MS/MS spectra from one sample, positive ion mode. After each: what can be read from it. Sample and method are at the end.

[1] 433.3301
5 to 20%: 208.9531, 210.9498, 313.2724 [C19H37O3+] | over 20%: 98.9838, 149.0231 [C8H5O3+]
Best ion formula, uncertain: C27H45O4+. Observed at 2793 s.
Candidates for C27H44O4 [M+H]+, with the chance of each: 2-O-decyl 1-O-nonyl benzene-1,2-dicarboxylate, CCCCCCCCCCOC(=O)c1ccccc1C(=O)OCCCCCCCCC: 0.16; other: 0.84

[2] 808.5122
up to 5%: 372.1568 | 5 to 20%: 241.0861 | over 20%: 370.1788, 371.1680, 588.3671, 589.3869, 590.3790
Best ion formula, uncertain: C48H69N3NaO6+. The selected precursor is its M+2 isotope peak. Observed at 2744 s.

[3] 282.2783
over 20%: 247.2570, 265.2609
The ion is C18H36NO+. A better scan would help confirm this. Some main peaks are unassigned, so the spectrum may be mixed. Observed at 2740 s.

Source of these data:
Sample origin: Homo sapiens
Mass spectrometer: LTQ Orbitrap Velos
Material: Calu-3 2B4 cells
Time: 7 hours
Treatment: MERS-CoV expressing RFP infection
Method: lipidomics, positive mode
Dataset: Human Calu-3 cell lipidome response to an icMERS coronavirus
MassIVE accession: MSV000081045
